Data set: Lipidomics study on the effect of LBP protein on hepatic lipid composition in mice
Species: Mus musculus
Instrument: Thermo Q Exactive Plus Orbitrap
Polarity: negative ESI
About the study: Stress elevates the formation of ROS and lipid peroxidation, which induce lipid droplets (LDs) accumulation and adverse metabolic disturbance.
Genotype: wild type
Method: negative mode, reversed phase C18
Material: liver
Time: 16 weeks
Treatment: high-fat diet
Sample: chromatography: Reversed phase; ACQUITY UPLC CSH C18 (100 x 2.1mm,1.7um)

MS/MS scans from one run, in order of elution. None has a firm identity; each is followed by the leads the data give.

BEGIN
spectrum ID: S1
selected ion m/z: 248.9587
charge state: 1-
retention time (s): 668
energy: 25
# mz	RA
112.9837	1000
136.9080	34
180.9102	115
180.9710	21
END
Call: Best ion formula, uncertain: C10H2O6P-. Possibly formed in the source.

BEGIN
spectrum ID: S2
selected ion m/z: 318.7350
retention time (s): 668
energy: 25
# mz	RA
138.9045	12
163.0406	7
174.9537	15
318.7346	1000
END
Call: Reads as inorganic or metal-containing ion. This scan alone may not settle the call.

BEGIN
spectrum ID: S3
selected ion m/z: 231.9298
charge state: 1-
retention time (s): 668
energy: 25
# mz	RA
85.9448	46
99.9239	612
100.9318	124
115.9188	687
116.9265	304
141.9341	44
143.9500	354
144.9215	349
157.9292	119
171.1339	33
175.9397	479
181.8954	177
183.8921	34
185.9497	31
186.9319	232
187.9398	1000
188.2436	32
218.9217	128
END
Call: Reads as inorganic or metal-containing ion.

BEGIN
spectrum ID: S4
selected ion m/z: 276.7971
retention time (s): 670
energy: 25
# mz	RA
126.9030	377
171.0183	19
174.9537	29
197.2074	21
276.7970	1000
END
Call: Reads as inorganic or metal-containing ion.

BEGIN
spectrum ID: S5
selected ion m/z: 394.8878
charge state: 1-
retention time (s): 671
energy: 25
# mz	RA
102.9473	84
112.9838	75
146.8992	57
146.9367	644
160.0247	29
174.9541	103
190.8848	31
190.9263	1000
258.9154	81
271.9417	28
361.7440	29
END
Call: Reads as inorganic or metal-containing ion.

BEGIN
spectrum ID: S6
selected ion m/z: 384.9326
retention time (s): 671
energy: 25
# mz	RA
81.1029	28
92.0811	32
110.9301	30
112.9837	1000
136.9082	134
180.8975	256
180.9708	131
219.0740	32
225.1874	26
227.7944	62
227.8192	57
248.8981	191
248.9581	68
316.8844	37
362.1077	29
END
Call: Reads as inorganic or metal-containing ion.

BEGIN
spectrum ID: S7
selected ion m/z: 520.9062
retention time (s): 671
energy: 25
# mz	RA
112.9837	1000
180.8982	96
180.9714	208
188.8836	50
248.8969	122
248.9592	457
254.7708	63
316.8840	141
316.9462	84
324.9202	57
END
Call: Reads as inorganic or metal-containing ion.

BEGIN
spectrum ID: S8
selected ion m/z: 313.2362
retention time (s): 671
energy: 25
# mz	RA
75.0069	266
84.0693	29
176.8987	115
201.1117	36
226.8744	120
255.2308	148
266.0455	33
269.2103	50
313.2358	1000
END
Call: Best ion formula, uncertain: C18H33O4-.

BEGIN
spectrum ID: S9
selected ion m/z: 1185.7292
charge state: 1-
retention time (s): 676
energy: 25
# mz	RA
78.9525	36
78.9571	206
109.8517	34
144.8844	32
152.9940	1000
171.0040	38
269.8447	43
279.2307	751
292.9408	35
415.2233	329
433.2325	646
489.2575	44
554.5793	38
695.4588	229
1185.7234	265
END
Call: Likely formula C63H112O16P2 ([M-H]-, ion C63H111O16P2-).
Annotated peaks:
m/z 1185.7234 precursor
m/z 489.2575 C24H42O8P-
m/z 433.2325 C21H38O7P-
m/z 415.2233 C21H36O6P-
m/z 279.2307 C18H31O2-
m/z 152.9940 C3H6O5P-
Chance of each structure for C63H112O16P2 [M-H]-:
CCCCCC=CCC=CCCCCCCCC(=O)OCC(O)COP(=O)(O)OCC(O)COP(=O)(O)OCC(COC(=O)CCCCCCCC=CCC=CCCCCC)OC(=O)CCCCCCCC=CCC=CCCCCC (0.43)
1,2,2'-trilinoleoyl-,1'-monolysocardiolipin, CCCCCC=CCC=CCCCCCCCC(=O)OCC(COP(=O)(O)OCC(O)COP(=O)(O)OCC(CO)OC(=O)CCCCCCCC=CCC=CCCCCC)OC(=O)CCCCCCCC=CCC=CCCCCC (0.15)
not listed (0.42)

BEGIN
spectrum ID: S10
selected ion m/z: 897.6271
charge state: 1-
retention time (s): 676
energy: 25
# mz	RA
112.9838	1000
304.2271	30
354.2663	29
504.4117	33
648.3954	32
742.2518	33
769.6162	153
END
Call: Best ion formula, uncertain: C47H91N2NaO10P-. Another ion of the same compound would help confirm this.
Annotated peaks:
m/z 112.9838 C2H2NaO4-

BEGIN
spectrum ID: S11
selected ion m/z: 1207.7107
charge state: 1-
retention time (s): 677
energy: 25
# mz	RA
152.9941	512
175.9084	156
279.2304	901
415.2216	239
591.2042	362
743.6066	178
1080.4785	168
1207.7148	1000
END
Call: Best ion formula, uncertain: C63H110NaO16P2-. Another ion of the same compound would help confirm this.
Annotated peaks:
m/z 1207.7148 precursor
m/z 279.2304 C18H31O2-

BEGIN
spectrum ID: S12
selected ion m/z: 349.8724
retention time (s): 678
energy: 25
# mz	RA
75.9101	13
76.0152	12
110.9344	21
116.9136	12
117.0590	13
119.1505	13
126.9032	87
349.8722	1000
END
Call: Reads as inorganic or metal-containing ion.

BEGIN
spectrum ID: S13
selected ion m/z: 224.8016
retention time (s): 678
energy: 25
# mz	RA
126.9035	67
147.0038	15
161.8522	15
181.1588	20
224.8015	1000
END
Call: Reads as inorganic or metal-containing ion. This scan alone may not settle the call.

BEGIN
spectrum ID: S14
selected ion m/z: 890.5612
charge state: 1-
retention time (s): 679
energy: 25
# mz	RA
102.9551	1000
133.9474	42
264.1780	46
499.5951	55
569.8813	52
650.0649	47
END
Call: Best ion formula, uncertain: C47H86ClNO10P-. Another ion of the same compound would help confirm this. Much of the strong signal is not assigned to this ion.

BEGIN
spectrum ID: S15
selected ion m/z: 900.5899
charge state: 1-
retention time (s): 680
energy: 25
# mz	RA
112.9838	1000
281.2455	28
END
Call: Best ion formula, uncertain: C48H87NO12P-. Another ion of the same compound would help confirm this. Much of the strong signal is not assigned to this ion.
